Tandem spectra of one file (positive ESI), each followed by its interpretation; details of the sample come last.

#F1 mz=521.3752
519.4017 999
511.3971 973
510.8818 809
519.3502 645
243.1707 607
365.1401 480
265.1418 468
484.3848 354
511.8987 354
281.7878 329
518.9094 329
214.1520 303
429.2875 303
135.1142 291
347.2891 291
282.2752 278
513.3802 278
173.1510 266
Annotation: Ion formula probably C29H54NaO6+. This ion alone may not settle the call. It comes off at 8.4 min.

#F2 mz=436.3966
419.3717 999 C24H51O5+ loss of NH3
195.1223 380 C8H19O5+
420.3752 226
133.0854 158
177.1111 109
196.1264 83
151.0952 73 C6H15O4+
313.3108 53
421.3781 48
Annotation: [M+NH4]+ of C24H50O5; a weak lead is 2-[2-[2-(2-hexadecoxyethoxy)ethoxy]ethoxy]ethanol, CCCCCCCCCCCCCCCCOCCOCCOCCOCCO or something close to it. Class: Organooxygen compounds. (p = 0.54). It comes off at 8.1 min.
Structure candidates for C24H50O5 [M+NH4]+, most likely first: 0.54 2-[2-[2-(2-hexadecoxyethoxy)ethoxy]ethoxy]ethanol, CCCCCCCCCCCCCCCCOCCOCCOCCOCCO; 0.46 something else

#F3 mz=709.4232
365.1348 999
366.1352 320
709.4332 110 C37H66KO10+ precursor
706.4772 98
227.1278 65 C12H19O4+
195.0987 60 C11H15O3+
123.0848 54
159.0643 54 C7H11O4+
219.0019 54 C9H8KO4+
313.9340 54
435.2029 51
453.3005 51
133.0976 49
695.4788 49
705.4393 49
245.1755 47 C13H25O4+
355.3422 47
359.2468 47
Annotation: Ion formula probably C37H66KO10+. This ion alone may not settle the call. (p = 0.54). It comes off at 8.3 min.

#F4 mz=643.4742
387.2370 999 C20H35O7+
625.4728 693
455.3713 616 C27H51O5+
369.2255 534 C20H33O6+
227.1249 372 C12H19O4+
483.3671 345 C28H51O6+
626.4697 325
245.1377 248 C12H21O5+
313.2729 217 C19H37O3+
484.3674 186
388.2413 166
125.0938 163 C8H13O+
314.2712 155
228.1262 151
229.1343 135
387.2950 132
456.3749 128
389.2545 124 C20H37O7+
Annotation: Ion formula probably C36H67O9+. It comes off at 8.3 min.

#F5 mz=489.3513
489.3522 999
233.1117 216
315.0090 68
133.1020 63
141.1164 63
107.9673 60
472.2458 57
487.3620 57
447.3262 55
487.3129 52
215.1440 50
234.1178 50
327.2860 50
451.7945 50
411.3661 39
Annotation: Ion formula probably C28H50NaO5+. This ion alone may not settle the call. It comes off at 8.4 min.

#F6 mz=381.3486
381.3493 999 C28H45+ precursor
145.1006 222 C11H13+
159.1164 161 C12H15+
133.1017 99 C10H13+
160.1203 81
173.1333 79 C13H17+
255.2093 74 C19H27+
147.1152 73 C11H15+
241.1921 73 C18H25+
315.3035 72 C23H39+ loss of C5H6
107.0854 67 C8H11+
151.1470 66 C11H19+
213.1629 64 C16H21+
199.1454 62 C15H19+
275.2704 62 C20H35+
119.0836 60 C9H11+
111.1197 54
325.2915 51
Annotation: Ion formula probably C28H45+. Class: Steroids and steroid derivatives. This scan alone may not settle the call. (p = 0.89). It comes off at 8.2 min.

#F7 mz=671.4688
227.1262 999 C12H19O4+
415.2318 831 C21H35O8+
653.4617 625 C37H65O9+ loss of H2O
397.2208 617 C21H33O7+
483.3669 516 C28H51O6+
416.2312 363
654.4708 308
125.0947 246 C8H13O+
484.3693 218
398.2235 126
97.0992 117 C7H13+
228.1289 115
171.1002 113 C9H15O3+
417.2324 90
669.4581 89
123.0842 81
107.0836 76 C8H11+
369.2254 66 C20H33O6+
Annotation: Ion formula probably C37H67O10+. It comes off at 8.2 min.

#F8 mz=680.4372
365.1351 999 C22H21O5+
680.4428 344
337.1021 320
366.1374 233
338.1056 190 C12H20NO10+
677.4379 79
228.1321 68
428.2665 64 C22H38NO7+
337.1567 58 C25H21O+
133.0951 55
227.1254 55 C12H19O4+
291.2133 55 C15H31O5+
366.3047 53
111.0777 51
143.1048 51 C8H15O2+
275.0700 51 C18H11O3+
321.2891 51
149.0978 49
Annotation: Ion C37H62NO10+, likely [M+NH4]+ of C37H58O10; structure open. This scan alone may not settle the call. (p = 0.73). It comes off at 8.1 min.

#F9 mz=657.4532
401.2146 999 C20H33O8+
383.2049 682 C20H31O7+
639.4440 574 C36H63O9+ loss of H2O
227.1269 550 C12H19O4+
213.1100 481 C11H17O4+
469.3511 389 C27H49O6+
384.2116 370
483.3651 264 C28H51O6+
640.4485 262
313.2733 161 C19H37O3+
402.2201 153
484.3647 140
229.1423 103 C12H21O4+
97.1006 100 C7H13+
111.0798 100 C7H11O+
399.1942 100
125.0940 98 C8H13O+
214.1108 98
Annotation: Ion formula probably C36H65O10+. It comes off at 8.1 min.

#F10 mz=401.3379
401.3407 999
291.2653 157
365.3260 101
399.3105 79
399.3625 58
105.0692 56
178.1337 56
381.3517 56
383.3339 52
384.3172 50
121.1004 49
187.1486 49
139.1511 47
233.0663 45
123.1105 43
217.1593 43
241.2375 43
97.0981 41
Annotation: The ion is C27H45O2+. This scan alone may not settle the call. It comes off at 8.2 min.

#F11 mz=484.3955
211.1317 999 C12H19O3+
193.1196 371 C12H17O2+
133.1013 161 C10H13+
212.1371 156
194.1270 148
101.0586 96 C5H9O2+
105.0694 86 C8H9+
141.1146 79
175.1115 79 C12H15O+
99.0422 77 C5H7O2+
165.1250 71 C11H17O+
114.0666 64
119.0829 56
131.0888 56
145.0999 56 C11H13+
185.1360 56
466.8560 56
91.0566 54
Annotation: Ion formula probably C28H54NO5+. (p = 0.69). It comes off at 8.4 min.

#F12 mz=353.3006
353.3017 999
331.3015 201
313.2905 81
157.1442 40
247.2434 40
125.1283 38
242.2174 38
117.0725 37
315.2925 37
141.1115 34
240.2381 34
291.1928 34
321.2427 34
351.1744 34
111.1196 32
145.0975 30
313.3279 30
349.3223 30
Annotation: The ion is C20H42NaO3+. This ion alone may not settle the call. It comes off at 8.1 min.

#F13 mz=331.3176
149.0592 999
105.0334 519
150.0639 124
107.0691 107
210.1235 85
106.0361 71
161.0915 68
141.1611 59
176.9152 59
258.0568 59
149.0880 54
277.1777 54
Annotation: Ion formula probably C20H43O3+. This scan alone may not settle the call. It comes off at 8.1 min.

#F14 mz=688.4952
415.2312 999 C21H35O8+
227.1278 835 C12H19O4+
397.2221 711
483.3676 568 C28H51O6+
653.4641 397 C37H65O9+ loss of H2O + NH3
654.4642 238
416.2332 235
484.3741 184
125.0964 177 C8H13O+
398.2239 174
228.1300 100
688.4950 82 C37H70NO10+ precursor
97.1011 80 C7H13+
485.3773 76
671.4708 76 C37H67O10+ loss of NH3
655.4700 73
417.2359 69
672.4733 59
Annotation: Ion formula probably C37H70NO10+. It comes off at 8.3 min.

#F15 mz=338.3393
338.3396 999 C22H44NO+ precursor
321.3116 304 C22H41O+ loss of NH3
303.3019 233 C22H39+ loss of H2O + NH3
322.3156 199
125.1306 164 C9H17+
111.1183 152
226.2168 102 C14H28NO+
296.2955 96 C19H38NO+ loss of C3H6
336.1829 96
170.1518 93 C10H20NO+
251.0533 90
303.2402 87
184.1245 84
119.0881 81
137.1323 78 C10H17+
240.2321 78 C15H30NO+ loss of C7H14
291.1794 78
109.1014 75 C8H13+
Annotation: Ion formula probably C22H44NO+. (p = 0.68). It comes off at 8.4 min.

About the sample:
Organism: Homo sapiens
Acquired on: maXis
Material: skin swab
Dataset: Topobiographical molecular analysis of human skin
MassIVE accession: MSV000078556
